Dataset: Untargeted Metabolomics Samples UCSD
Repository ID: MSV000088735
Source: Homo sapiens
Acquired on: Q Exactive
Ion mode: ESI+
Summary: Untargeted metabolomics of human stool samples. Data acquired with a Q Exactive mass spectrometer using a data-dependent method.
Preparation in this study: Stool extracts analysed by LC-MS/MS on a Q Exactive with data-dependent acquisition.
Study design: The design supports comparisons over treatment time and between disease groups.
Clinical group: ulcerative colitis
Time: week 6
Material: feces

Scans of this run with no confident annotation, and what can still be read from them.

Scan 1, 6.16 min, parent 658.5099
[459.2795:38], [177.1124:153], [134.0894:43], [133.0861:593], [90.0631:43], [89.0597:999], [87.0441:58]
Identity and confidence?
Ion C33H72NO11+, likely [M+NH4]+ of C33H68O11; structure open.
Ranked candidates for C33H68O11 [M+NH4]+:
C13-Alcohol-10-ethoxylate, CCCCCCCCCCCCCOCCOCCOCCOCCOCCOCCOCCOCCOCCOCCO, p=23%
CCCCCCCCCCCC(C)OCCOCCOCCOCCOCCOCCOCCOCCOCCOCCO, p=20%
CC(C)CCCCCCCCCCOCCOCCOCCOCCOCCOCCOCCOCCOCCOCCO, p=5%
other, p=52%
Fragment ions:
177.1124 = C8H17O4+
133.0861 = C6H13O3+
89.0597 = C4H9O2+
87.0441 = C4H7O2+

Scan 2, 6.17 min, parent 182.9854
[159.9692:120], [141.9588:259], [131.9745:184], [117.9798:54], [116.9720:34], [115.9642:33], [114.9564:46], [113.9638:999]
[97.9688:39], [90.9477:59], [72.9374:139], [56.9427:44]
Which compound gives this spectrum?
Likely inorganic or metal-containing ion.

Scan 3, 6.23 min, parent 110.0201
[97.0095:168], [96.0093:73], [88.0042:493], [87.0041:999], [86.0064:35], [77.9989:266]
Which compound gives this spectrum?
Likely magnesium adduct ion: MgC2H4N3O+. A better scan would help confirm this.

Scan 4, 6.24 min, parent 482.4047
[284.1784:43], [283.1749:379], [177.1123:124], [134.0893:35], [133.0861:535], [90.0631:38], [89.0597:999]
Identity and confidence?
Ion C25H56NO7+, likely [M+NH4]+ of C25H52O7; structure open.
Ranked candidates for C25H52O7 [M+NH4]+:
CCCCCCCCCCCCCOCCOCCOCCOCCOCCOCCO, p=27%
CCCCCCCCCCCC(C)OCCOCCOCCOCCOCCOCCO (in silico), p=8%
other, p=65%
Fragment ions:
283.1749 = C12H27O7+ (C13H29N lost)

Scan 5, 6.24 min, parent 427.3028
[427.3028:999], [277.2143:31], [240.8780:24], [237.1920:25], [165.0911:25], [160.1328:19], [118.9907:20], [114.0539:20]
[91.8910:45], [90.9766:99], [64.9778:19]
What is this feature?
Ion formula probably C20H39N6O4+.

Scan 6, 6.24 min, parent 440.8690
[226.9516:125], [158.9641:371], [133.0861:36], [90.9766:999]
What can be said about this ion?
Likely inorganic or metal-containing ion.

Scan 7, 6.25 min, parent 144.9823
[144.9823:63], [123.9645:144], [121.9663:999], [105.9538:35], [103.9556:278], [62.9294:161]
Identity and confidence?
Likely inorganic or metal-containing ion.

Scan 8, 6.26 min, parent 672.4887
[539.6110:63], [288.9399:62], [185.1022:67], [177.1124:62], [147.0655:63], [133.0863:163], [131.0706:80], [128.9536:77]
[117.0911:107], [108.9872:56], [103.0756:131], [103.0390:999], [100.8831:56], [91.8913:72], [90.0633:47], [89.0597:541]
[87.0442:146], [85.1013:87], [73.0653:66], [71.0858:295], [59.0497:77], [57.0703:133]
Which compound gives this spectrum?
[M+NH4]+ of C33H66O12; a weak lead is CCCCCCCCCCCCCOCCOCCOCCOCCOCCOCCOCCOCCOCCOCC(=O)O or something close to it. Class: Carboxylic acids and derivatives.
Ranked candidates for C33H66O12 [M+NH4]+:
CCCCCCCCCCCCCOCCOCCOCCOCCOCCOCCOCCOCCOCCOCC(=O)O, p=51%
other, p=49%
Fragment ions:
177.1124 = C8H17O4+
147.0655 = C6H11O4+
133.0863 = C6H13O3+
131.0706 = C6H11O3+
117.0911 = C6H13O2+
103.0756 = C5H11O2+
103.0390 = C4H7O3+
89.0597 = C4H9O2+
87.0442 = C4H7O2+
85.1013 = C6H13+
73.0653 = C4H9O+
71.0858 = C5H11+
59.0497 = C3H7O+
57.0703 = C4H9+

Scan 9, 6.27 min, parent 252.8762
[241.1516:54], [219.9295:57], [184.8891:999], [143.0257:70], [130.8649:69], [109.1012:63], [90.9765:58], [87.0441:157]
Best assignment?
Likely inorganic or metal-containing ion.

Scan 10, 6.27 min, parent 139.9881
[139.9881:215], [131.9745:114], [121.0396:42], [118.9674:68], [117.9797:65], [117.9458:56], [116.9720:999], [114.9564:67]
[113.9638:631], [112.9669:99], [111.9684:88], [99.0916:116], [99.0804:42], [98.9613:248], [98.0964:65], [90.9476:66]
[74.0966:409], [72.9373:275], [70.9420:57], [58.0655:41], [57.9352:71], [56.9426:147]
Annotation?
Likely inorganic or metal-containing ion.

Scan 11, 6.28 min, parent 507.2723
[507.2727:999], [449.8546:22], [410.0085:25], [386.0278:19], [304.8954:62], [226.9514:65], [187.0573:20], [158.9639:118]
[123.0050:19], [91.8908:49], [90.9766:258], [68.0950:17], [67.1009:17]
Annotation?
Ion formula C29H40NaO6+; adduct and structure open. This ion alone may not settle the call.

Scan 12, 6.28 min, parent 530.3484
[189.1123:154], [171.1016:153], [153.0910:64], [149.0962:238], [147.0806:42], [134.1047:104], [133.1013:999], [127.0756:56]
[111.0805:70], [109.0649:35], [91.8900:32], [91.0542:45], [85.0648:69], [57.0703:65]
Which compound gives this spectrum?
Ion C31H48NO6+, likely [M+NH4]+ of C31H44O6; structure open. Class: Benzene and substituted derivatives.
Fragment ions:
189.1123 = C9H17O4+
171.1016 = C9H15O3+
153.0910 = C9H13O2+
149.0962 = C10H13O+
147.0806 = C10H11O+
133.1013 = C10H13+
127.0756 = C7H11O2+
111.0805 = C7H11O+
91.0542 = C7H7+
85.0648 = C5H9O+
57.0703 = C4H9+

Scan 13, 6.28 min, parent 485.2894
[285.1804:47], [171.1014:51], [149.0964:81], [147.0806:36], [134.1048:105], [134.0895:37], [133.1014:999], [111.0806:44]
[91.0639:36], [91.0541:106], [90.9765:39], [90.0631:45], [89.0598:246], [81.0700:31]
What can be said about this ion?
[M+H]+ of C29H40O6, probably CCCc1ccc(C2OC(C(O)CO)C3OC(c4ccc(CCC)cc4)OC(CCC)C3O2)cc1. Class: Benzene and substituted derivatives.
Ranked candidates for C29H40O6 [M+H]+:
CCCc1ccc(C2OC(C(O)CO)C3OC(c4ccc(CCC)cc4)OC(CCC)C3O2)cc1, p=71%
other, p=29%
Fragment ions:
171.1014 = C9H15O3+
149.0964 = C10H13O+
133.1014 = C10H13+
111.0806 = C7H11O+
91.0541 = C7H7+ benzyl/tropylium

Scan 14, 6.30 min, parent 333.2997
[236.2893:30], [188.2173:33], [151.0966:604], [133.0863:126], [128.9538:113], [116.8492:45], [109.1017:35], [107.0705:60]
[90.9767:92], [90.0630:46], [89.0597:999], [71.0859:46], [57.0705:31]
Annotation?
[M+H]+ of C19H40O4; a weak lead is 2-[2-(2-tridecoxyethoxy)ethoxy]ethanol, CCCCCCCCCCCCCOCCOCCOCCO or something close to it.
Ranked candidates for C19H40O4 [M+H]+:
2-[2-(2-tridecoxyethoxy)ethoxy]ethanol, CCCCCCCCCCCCCOCCOCCOCCO, p=70%
other, p=30%
Fragment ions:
151.0966 = C6H15O4+ (C13H26 lost)
107.0705 = C4H11O3+
71.0859 = C5H11+

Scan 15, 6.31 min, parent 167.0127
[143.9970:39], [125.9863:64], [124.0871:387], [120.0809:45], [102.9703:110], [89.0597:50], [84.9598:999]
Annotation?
Likely calcium adduct ion: CaC5H7N2O2+.

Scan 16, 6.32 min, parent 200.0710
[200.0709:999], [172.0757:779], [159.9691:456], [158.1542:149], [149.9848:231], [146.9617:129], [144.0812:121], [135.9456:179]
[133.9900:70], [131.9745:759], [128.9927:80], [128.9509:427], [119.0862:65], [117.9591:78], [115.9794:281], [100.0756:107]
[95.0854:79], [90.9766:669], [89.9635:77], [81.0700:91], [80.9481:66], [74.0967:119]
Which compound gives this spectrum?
Ion formula probably C12H10NO2+. The call may need more than this one scan. Some main peaks are unassigned, so the spectrum may be mixed.

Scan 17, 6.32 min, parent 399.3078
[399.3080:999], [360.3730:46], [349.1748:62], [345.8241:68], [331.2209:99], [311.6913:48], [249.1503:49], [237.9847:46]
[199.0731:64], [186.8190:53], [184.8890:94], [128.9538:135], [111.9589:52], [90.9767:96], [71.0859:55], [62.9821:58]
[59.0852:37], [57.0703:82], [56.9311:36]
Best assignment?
Ion formula C21H44NaO5+; adduct and structure open. This ion alone may not settle the call.

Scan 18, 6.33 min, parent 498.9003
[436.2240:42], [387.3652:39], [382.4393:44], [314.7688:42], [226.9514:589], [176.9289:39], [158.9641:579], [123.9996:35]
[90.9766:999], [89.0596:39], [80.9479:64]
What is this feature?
Likely salt cluster ion: C7H3O10F6Na6+.

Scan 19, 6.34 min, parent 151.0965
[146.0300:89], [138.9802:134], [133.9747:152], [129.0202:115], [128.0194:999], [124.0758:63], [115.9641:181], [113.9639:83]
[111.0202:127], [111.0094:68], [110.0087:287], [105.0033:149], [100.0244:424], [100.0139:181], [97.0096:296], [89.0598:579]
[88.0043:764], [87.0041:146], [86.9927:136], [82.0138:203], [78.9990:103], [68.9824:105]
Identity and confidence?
Ion formula C6H15O4+; adduct and structure open. Some main peaks are unassigned, so the spectrum may be mixed.

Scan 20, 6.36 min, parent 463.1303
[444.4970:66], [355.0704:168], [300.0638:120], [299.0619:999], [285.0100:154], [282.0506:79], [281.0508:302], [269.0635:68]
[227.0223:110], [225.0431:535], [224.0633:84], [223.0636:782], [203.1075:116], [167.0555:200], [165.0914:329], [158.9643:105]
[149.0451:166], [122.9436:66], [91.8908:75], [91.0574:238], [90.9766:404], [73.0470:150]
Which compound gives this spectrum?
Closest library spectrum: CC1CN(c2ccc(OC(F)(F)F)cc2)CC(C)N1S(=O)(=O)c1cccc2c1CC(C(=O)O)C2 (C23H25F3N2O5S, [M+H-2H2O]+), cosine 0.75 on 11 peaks; too weak to name it. Low-mass fragments fit 165.0914 C10H13O2+.

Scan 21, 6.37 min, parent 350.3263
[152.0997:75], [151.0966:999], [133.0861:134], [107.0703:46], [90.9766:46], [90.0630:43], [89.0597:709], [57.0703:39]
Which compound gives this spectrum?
[M+NH4]+ of C19H40O4; a weak lead is 2-[2-(2-tridecoxyethoxy)ethoxy]ethanol, CCCCCCCCCCCCCOCCOCCOCCO or something close to it. Class: Organooxygen compounds.
Ranked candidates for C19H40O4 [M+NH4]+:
2-[2-(2-tridecoxyethoxy)ethoxy]ethanol, CCCCCCCCCCCCCOCCOCCOCCO, p=50%
2-[2-(2-tridecan-2-yloxyethoxy)ethoxy]ethanol, CCCCCCCCCCCC(C)OCCOCCOCCO, p=9%
other, p=41%
Fragment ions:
151.0966 = C6H15O4+ (C13H29N lost)
107.0703 = C4H11O3+

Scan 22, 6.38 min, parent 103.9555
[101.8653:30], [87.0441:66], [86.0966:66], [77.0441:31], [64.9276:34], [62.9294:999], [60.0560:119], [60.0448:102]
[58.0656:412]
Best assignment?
Unknown.
